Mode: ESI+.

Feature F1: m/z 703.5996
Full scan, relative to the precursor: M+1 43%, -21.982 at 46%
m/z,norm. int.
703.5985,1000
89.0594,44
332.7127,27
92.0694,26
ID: Best ion formula, uncertain: C43H84KO4+. This ion alone may not settle the call. Observed at 1133 s. Energy setting: 30.

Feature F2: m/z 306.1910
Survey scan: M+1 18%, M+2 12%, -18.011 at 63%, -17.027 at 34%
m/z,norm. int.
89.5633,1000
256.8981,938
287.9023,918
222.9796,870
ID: Best ion formula, uncertain: C14H28NO6+. A better scan would help confirm this. Some main peaks are unassigned, so the spectrum may be mixed. Observed at 1133 s. Energy setting: 30.

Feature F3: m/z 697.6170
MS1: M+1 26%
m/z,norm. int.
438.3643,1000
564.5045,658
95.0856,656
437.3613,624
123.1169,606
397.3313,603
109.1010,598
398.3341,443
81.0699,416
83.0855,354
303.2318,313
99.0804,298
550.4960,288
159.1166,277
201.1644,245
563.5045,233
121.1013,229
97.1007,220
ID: Best ion formula, uncertain: C42H82NO6+. The selected precursor is its M+1 isotope peak. (p = 0.85). Observed at 1133 s. Energy setting: 30.

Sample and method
Instrument: Thermo Orbitrap ID-X Tribrid
This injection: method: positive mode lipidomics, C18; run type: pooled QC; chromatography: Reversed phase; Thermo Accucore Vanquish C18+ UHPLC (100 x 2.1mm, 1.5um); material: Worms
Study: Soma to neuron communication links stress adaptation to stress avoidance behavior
